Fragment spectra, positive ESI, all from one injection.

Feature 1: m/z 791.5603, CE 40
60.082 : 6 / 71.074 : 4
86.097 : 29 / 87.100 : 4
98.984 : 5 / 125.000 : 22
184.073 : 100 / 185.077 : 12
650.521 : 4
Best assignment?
Low-mass fragments fit 86.097 C5H12N+, 60.082 C3H10N+. No formula scored well. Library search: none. The spectrum may be mixed. RT 7.5 min.

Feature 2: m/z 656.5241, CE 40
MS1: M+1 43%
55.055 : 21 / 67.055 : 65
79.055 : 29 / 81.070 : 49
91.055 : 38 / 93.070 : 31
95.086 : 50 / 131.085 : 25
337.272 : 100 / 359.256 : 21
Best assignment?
The ion is C41H70NO5+. Likely class: Glycerolipids. (p = 0.96). RT 7.7 min.
Assigned peaks: 55.055: C4H7+; 67.055: C5H7+; 79.055: C6H7+; 81.070: C6H9+; 91.055: C7H7+; 93.070: C7H9+; 95.086: C7H11+; 131.085: C10H11+

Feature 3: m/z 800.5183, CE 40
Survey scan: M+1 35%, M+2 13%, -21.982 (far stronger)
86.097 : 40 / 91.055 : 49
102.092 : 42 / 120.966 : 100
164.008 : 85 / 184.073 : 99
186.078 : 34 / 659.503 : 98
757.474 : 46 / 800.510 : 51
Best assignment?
Neutral losses: C2H8NO4P to 659.503. Low-mass fragments fit 102.092 C5H12NO+, 91.055 C7H7+, 86.097 C5H12N+. Commonly read as 91.055 (benzyl or tropylium), though other structures fit. No formula scored well. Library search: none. RT 7.8 min.

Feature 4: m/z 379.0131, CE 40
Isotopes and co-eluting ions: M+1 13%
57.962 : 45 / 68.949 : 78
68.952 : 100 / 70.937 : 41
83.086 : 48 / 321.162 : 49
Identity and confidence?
Reads as inorganic or metal-containing ion. (p = 0.65). RT 8.3 min.

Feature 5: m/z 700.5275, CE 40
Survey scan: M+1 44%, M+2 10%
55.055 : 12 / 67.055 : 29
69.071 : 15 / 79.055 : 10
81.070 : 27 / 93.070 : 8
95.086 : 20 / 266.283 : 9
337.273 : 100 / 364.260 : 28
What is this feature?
The ion is C39H75NO7P+. Likely class: Glycerophospholipids. (p = 1.00). RT 8.9 min.
Assigned peaks: 55.055: C4H7+; 67.055: C5H7+; 69.071: C5H9+; 79.055: C6H7+; 81.070: C6H9+; 93.070: C7H9+; 95.086: C7H11+; 364.260: C22H36O4+•

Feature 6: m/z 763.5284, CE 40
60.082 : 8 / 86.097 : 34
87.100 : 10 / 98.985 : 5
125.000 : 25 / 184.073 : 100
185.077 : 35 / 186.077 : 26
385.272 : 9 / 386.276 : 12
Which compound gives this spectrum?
Low-mass fragments fit 86.097 C5H12N+, 60.082 C3H10N+. No formula scored well. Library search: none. The spectrum may be mixed. RT 9.0 min.

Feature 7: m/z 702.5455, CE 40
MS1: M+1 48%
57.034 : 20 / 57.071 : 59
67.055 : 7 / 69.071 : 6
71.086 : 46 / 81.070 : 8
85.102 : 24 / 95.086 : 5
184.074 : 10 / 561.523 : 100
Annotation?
Ion formula probably C39H77NO7P+. Likely class: Glycerophospholipids. (p = 0.82). RT 9.2 min.
Assigned peaks: 57.034: C3H5O+; 57.071: C4H9+; 67.055: C5H7+; 69.071: C5H9+; 71.086: C5H11+; 81.070: C6H9+; 85.102: C6H13+; 95.086: C7H11+; 184.074: C5H15NO4P+; 561.523: C37H69O3+ (loss of C2H8NO4P)

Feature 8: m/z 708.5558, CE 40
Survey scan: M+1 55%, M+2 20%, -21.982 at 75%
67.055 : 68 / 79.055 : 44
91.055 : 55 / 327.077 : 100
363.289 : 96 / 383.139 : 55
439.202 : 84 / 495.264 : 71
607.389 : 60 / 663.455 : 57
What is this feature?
The ion is C45H74NO5+. Likely class: Glycerolipids. (p = 0.95). RT 9.3 min.
Assigned peaks: 67.055: C5H7+; 79.055: C6H7+; 91.055: C7H7+; 363.289: C23H39O3+

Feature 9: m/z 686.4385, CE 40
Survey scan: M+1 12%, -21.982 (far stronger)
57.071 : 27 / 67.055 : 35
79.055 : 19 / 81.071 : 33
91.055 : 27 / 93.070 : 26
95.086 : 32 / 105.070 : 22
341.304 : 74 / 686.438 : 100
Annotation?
Low-mass fragments fit 105.070 C8H9+, 95.086 C7H11+, 93.070 C7H9+, 91.055 C7H7+, 81.071 C6H9+, 79.055 C6H7+, 67.055 C5H7+, 57.071 C4H9+. Commonly read as 91.055 (benzyl or tropylium), though other structures fit. No formula scored well. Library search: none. RT 9.6 min.

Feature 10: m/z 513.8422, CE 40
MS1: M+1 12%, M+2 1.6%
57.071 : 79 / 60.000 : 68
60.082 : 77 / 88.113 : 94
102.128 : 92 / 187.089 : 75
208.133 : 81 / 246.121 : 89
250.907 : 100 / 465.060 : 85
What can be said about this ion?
Reads as inorganic or metal-containing ion. A better scan would help confirm this. (p = 0.78). RT 9.9 min.

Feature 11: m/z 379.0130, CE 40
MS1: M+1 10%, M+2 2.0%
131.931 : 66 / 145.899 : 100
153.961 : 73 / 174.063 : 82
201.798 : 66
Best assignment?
Reads as inorganic or metal-containing ion. (p = 0.65). RT 9.9 min.

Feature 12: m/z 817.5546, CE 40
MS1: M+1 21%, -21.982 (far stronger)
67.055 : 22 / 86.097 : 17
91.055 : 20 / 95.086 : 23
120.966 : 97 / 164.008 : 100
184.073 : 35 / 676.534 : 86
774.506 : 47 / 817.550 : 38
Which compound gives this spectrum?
Low-mass fragments fit 95.086 C7H11+, 91.055 C7H7+, 86.097 C5H12N+, 67.055 C5H7+. Commonly read as 91.055 (benzyl or tropylium), though other structures fit. No formula scored well. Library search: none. RT 10.0 min.

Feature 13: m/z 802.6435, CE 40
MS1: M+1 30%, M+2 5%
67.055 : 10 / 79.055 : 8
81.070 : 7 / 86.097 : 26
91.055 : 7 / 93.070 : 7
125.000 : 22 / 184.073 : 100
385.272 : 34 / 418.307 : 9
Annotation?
Tentatively the lipid SM 39:3;O3 (C44H85N2O7P, [M+NH4]+). (p = 0.56). RT 10.2 min.
Assigned peaks: 67.055: C5H7+; 79.055: C6H7+; 81.070: C6H9+; 86.097: C5H12N+; 91.055: C7H7+; 93.070: C7H9+; 125.000: C2H6O4P+; 418.307: C24H40N3O3+

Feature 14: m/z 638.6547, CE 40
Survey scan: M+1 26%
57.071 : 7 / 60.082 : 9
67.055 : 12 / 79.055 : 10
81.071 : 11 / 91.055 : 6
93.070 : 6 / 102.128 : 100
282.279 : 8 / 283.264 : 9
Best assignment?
Low-mass fragments fit 102.128 C6H16N+, 93.070 C7H9+, 91.055 C7H7+, 81.071 C6H9+, 79.055 C6H7+, 67.055 C5H7+, 60.082 C3H10N+, 57.071 C4H9+. Formula candidates: C40H84N3O2+, score 0.11. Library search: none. RT 10.3 min.

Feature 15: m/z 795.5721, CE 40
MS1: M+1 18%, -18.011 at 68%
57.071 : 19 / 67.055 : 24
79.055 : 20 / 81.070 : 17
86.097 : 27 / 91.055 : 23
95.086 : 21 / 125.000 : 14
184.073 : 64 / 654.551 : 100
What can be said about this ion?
The ion is C45H81NO8P+. Likely class: Glycerophospholipids. What was isolated is the M+1 isotope of that ion. (p = 0.93). RT 11.3 min.

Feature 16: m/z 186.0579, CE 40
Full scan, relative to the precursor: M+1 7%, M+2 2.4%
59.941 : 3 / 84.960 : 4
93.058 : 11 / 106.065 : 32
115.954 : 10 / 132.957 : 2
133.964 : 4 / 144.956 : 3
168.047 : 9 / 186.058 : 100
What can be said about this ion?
Ion formula probably C8H12NO2S+. This spectrum alone may not be enough to confirm it. (p = 0.62). RT 11.5 min.
Assigned peaks: 93.058: C6H7N+•; 106.065: C7H8N+ (loss of CH4O2S); 186.058: C8H12NO2S+ (precursor)

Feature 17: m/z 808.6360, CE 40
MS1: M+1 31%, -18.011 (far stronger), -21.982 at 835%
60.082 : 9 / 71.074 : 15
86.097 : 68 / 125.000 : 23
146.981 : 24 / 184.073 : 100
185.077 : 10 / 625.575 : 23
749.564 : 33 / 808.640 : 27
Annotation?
Ion formula probably C45H89N2NaO6P+. What was isolated is the M+1 isotope of that ion. (p = 0.76). RT 11.8 min.

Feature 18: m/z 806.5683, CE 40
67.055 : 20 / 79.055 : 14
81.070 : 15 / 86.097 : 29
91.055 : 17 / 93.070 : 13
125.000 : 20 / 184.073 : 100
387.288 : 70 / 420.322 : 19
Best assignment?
Ion C46H81NO8P+, likely [M+H]+ of C46H80NO8P; structure open. Likely class: Glycerophospholipids. (p = 0.74) The spectrum may be mixed. RT 13.4 min.
Assigned peaks: 67.055: C5H7+; 79.055: C6H7+; 81.070: C6H9+; 86.097: C5H12N+; 91.055: C7H7+; 93.070: C7H9+; 125.000: C2H6O4P+; 184.073: C5H15NO4P+; 387.288: C25H39O3+; 420.322: C26H44O4+•

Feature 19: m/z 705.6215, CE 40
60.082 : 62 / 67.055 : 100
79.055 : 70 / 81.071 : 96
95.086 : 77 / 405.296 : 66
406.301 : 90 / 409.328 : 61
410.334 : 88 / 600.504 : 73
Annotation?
Low-mass fragments fit 95.086 C7H11+, 81.071 C6H9+, 79.055 C6H7+, 67.055 C5H7+, 60.082 C3H10N+. No formula scored well. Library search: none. The spectrum may be mixed. RT 13.5 min.

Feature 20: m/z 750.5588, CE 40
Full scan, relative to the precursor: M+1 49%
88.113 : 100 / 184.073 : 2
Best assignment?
Ion formula probably C45H77NNaO6+. This ion alone may not settle the call. (p = 0.56). RT 13.5 min.
Assigned peaks: 88.113: C5H14N+

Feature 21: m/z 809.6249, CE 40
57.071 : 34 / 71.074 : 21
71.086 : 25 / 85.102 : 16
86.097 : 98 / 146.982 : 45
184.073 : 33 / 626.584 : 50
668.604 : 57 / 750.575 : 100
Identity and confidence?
Low-mass fragments fit 86.097 C5H12N+, 85.102 C6H13+, 71.086 C5H11+, 57.071 C4H9+. No formula scored well. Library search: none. The spectrum may be mixed. RT 13.5 min.

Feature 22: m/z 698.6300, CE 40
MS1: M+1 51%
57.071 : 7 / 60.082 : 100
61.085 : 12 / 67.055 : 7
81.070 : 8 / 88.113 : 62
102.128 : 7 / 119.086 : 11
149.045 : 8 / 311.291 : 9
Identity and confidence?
Formula candidates: C42H84NO6+, score 0.72. If C42H84NO6+: main product ions: 149.045 C5H9O5+, 119.086 C9H11+, 81.070 C6H9+, 67.055 C5H7+, 57.071 C4H9+. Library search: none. RT 13.8 min.

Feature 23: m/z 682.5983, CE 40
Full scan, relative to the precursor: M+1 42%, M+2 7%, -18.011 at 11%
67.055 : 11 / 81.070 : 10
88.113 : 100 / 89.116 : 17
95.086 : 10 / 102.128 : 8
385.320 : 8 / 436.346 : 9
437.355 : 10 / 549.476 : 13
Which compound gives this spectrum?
Low-mass fragments fit 102.128 C6H16N+, 95.086 C7H11+, 88.113 C5H14N+, 81.070 C6H9+, 67.055 C5H7+. No formula scored well. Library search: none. RT 13.8 min.

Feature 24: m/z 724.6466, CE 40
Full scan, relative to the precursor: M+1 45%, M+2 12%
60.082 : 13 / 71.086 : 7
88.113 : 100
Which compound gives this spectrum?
Low-mass fragments fit 88.113 C5H14N+, 71.086 C5H11+, 60.082 C3H10N+. Formula candidates: C44H86NO6+, score 0.68. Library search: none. RT 13.8 min.

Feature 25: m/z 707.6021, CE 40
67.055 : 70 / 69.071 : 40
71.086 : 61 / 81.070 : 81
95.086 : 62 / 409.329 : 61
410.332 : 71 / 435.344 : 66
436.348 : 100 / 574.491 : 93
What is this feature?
Ion formula probably C43H80NO6+. What was isolated is the M+1 isotope of that ion. (p = 0.56). RT 13.9 min.

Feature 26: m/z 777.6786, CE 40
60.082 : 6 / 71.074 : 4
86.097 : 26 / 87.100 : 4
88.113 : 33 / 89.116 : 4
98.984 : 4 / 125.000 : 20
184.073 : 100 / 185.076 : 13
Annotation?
Low-mass fragments fit 88.113 C5H14N+, 86.097 C5H12N+, 60.082 C3H10N+. No formula scored well. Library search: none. The spectrum may be mixed. RT 13.9 min.

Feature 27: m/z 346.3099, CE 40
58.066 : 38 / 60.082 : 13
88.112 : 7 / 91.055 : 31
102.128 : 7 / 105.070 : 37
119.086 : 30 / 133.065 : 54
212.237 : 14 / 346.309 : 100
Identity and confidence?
Formula candidates: C23H40NO+, score 0.95. The first would be C23H39NO as [M+H]+. If C23H40NO+: main product ions: 212.237 C14H30N+, 133.065 C9H9O+, 119.086 C9H11+, 105.070 C8H9+, 102.128 C6H16N+, 91.055 C7H7+, 88.112 C5H14N+, 60.082 C3H10N+, 58.066 C3H8N+. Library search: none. The spectrum may be mixed. RT 14.0 min.

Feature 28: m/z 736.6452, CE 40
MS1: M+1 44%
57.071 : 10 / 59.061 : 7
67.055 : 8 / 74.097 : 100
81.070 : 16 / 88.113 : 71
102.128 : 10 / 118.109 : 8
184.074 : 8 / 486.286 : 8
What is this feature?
Ion formula probably C45H86NO6+. (p = 0.71). RT 14.3 min.
Assigned peaks: 57.071: C4H9+; 67.055: C5H7+; 81.070: C6H9+

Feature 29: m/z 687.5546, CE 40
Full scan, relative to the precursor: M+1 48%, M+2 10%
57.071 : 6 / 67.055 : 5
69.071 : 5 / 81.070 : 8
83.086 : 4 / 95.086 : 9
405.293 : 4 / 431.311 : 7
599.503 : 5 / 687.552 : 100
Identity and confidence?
Ion C41H76NaO6+, likely [M+Na]+ of C41H76O6; structure open. Likely class: Glycerolipids. (p = 0.98). RT 14.3 min.
Assigned peaks: 57.071: C4H9+; 67.055: C5H7+; 69.071: C5H9+; 81.070: C6H9+; 83.086: C6H11+; 95.086: C7H11+; 687.552: C41H76NaO6+ (precursor)

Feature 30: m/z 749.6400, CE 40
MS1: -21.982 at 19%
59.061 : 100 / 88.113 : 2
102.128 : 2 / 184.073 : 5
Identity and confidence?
Ion formula probably C45H85N2O6+. This ion alone may not settle the call. (p = 0.88). RT 14.3 min.
Assigned peaks: 59.061: C2H7N2+

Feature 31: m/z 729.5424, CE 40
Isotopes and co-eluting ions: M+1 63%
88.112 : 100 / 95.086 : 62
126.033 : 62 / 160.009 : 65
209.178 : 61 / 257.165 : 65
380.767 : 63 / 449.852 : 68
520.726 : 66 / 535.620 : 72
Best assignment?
Ion formula probably C43H78KO6+. This ion alone may not settle the call. Much of the strong signal is not assigned to this ion. RT 14.4 min.

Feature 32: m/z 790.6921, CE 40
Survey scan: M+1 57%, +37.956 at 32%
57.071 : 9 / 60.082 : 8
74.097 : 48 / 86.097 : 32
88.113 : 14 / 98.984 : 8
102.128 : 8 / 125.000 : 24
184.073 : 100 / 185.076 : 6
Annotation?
Low-mass fragments fit 102.128 C6H16N+, 88.113 C5H14N+, 86.097 C5H12N+, 74.097 C4H12N+, 60.082 C3H10N+, 57.071 C4H9+. No formula scored well. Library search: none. RT 14.4 min.

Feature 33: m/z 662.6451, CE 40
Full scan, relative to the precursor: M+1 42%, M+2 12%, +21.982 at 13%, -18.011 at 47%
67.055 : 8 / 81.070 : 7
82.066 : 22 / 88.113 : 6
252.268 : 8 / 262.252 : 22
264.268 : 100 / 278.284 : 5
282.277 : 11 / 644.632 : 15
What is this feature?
The ion is C43H84NO3+. RT 14.4 min.

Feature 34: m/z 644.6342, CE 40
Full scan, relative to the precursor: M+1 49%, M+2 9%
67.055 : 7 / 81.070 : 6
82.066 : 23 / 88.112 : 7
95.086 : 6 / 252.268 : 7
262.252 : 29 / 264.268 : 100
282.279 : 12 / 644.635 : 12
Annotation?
Ion formula probably C43H82NO2+. (p = 0.77). RT 14.4 min.
Assigned peaks: 67.055: C5H7+; 81.070: C6H9+; 82.066: C5H8N+; 88.112: C5H14N+; 95.086: C7H11+; 252.268: C17H34N+; 262.252: C18H32N+; 264.268: C18H34N+; 282.279: C18H36NO+; 644.635: C43H82NO2+ (precursor)

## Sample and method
Species: Mus musculus
Instrument: Thermo Q Exactive Plus Orbitrap
Study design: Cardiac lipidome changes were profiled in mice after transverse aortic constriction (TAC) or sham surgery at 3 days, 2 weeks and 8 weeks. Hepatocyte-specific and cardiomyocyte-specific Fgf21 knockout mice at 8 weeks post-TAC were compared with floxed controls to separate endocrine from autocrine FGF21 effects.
Method: positive ion mode, reversed phase C18
Genotype: Fgf21 floxed control (wild type)
Time: 3 days post-surgery
Treatment: sham surgery (control)
Material: heart
Project: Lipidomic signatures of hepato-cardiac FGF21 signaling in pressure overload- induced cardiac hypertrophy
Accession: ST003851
